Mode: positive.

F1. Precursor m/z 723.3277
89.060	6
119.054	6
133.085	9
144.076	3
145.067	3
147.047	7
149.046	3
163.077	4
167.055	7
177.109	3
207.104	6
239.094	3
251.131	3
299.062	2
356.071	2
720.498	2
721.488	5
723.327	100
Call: Fragments with one fitting formula: 144.076 C5H10N3O2+, 89.060 C4H9O2+. Commonly read as 89.060 (polyethylene glycol unit), though other structures fit. Observed at 8.7 min.

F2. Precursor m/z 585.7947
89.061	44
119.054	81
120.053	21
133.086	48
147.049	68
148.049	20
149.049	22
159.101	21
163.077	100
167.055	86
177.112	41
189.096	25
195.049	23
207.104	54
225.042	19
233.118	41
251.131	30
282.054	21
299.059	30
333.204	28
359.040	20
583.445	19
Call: Unknown. Observed at 8.7 min.

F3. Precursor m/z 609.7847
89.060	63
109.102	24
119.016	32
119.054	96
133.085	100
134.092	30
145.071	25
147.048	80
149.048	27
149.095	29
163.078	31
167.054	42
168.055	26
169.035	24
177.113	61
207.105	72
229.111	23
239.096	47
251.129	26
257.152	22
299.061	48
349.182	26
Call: Fragments with one fitting formula: 109.102 C8H13+, 89.060 C4H9O2+. Commonly read as 89.060 (polyethylene glycol unit), though other structures fit. Observed at 8.7 min.

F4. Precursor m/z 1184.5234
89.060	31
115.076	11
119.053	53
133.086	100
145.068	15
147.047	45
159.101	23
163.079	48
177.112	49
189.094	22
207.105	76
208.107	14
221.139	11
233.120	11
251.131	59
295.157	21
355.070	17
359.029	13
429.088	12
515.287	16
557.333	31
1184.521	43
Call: Fragments with one fitting formula: 89.060 C4H9O2+. Commonly read as 89.060 (polyethylene glycol unit), though other structures fit. Observed at 8.8 min.

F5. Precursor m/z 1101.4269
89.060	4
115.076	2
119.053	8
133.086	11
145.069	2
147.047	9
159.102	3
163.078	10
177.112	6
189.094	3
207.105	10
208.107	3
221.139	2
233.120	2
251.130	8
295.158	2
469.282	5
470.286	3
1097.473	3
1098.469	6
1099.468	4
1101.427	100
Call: Fragments with one fitting formula: 115.076 C6H11O2+, 89.060 C4H9O2+. Commonly read as 89.060 (polyethylene glycol unit), though other structures fit. Observed at 8.8 min.

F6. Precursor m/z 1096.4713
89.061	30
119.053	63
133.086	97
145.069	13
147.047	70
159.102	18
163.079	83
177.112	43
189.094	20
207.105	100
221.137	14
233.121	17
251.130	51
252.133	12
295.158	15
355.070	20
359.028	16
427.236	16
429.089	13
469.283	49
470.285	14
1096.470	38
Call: Fragments with one fitting formula: 159.102 C8H15O3+, 89.061 C4H9O2+. Commonly read as 89.061 (polyethylene glycol unit), though other structures fit. Observed at 8.8 min.

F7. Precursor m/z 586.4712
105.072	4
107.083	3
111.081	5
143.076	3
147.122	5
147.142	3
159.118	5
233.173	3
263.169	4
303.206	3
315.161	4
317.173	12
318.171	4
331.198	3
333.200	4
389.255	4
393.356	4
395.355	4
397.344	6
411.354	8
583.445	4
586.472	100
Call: Fragments with one fitting formula: 111.081 C7H11O+. Observed at 8.8 min.

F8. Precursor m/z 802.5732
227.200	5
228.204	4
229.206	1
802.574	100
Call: Best ion formula, uncertain: C42H82NaO12+. What was isolated is the M+1 isotope of that ion. Observed at 8.8 min.

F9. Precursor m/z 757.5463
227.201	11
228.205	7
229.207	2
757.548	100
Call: Tentatively CCCCCCCCCCCC(=O)OCCOCCOCCOCCOCCOCCOCCOCCOC(=O)CCCCCCCCCCC or a related isomer (C40H78O11, [M+Na]+). This ion alone may not settle the call. Confidence 0.55. Observed at 8.8 min.
Annotated peaks: m/z 227.201 C14H27O2+; m/z 757.548 C40H78NaO11+ precursor

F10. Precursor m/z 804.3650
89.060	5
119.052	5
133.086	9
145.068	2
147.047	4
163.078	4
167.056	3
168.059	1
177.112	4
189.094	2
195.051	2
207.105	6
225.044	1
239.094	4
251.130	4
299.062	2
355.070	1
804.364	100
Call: Fragments with one fitting formula: 89.060 C4H9O2+. Commonly read as 89.060 (polyethylene glycol unit), though other structures fit. Observed at 9.0 min.

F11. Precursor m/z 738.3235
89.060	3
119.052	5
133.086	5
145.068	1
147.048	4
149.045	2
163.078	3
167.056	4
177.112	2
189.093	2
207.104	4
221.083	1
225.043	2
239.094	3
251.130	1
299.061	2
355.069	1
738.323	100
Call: Fragments with one fitting formula: 89.060 C4H9O2+. Commonly read as 89.060 (polyethylene glycol unit), though other structures fit. Observed at 9.1 min.

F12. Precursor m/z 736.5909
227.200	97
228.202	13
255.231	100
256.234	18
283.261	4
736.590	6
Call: Ion C40H82NO10+, likely [M+NH4]+ of C40H78O10; structure open. Class: Glycerolipids. A better scan would help confirm this. Confidence 0.86. Observed at 9.3 min.
Annotated peaks: m/z 227.200 C14H27O2+; m/z 255.231 C16H31O2+; m/z 736.590 C40H82NO10+ precursor
Chance of each structure for C40H78O10 [M+NH4]+: CCCCCCCCCCCCCC(=O)OCCOCCOCCOCCOCCOCCOCCOC(=O)CCCCCCCCCCC (in silico): 0.15; not listed: 0.85

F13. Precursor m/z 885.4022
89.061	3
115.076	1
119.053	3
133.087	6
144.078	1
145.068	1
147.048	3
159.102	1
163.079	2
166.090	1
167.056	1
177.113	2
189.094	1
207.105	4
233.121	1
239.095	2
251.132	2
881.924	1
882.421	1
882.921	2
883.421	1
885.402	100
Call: Fragments with one fitting formula: 159.102 C8H15O3+, 115.076 C6H11O2+, 89.061 C4H9O2+. Commonly read as 89.061 (polyethylene glycol unit), though other structures fit. Observed at 9.4 min.

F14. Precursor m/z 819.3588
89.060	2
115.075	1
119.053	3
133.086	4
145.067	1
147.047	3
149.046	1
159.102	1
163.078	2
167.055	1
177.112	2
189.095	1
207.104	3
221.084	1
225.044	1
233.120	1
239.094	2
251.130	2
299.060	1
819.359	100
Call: Fragments with one fitting formula: 89.060 C4H9O2+. Commonly read as 89.060 (polyethylene glycol unit), though other structures fit. Observed at 9.5 min.

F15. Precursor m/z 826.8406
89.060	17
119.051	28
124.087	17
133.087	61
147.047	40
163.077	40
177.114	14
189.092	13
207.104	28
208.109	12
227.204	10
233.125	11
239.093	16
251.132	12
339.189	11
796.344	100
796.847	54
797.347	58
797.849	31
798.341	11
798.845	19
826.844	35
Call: Precursor loses CO to 798.845. Fragments with one fitting formula: 89.060 C4H9O2+. Commonly read as 89.060 (polyethylene glycol unit), though other structures fit. Observed at 9.5 min.

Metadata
Organism or sample type: Homo sapiens
Acquired on: maXis
Material: hand skin swab
Treatment: immunosuppressant therapy after organ transplant
Clinical group: transplant recipients, chronic illness
Side: Right
Extract: methanol 100%
Method: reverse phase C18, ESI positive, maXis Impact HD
Time: clinic visit
Dataset: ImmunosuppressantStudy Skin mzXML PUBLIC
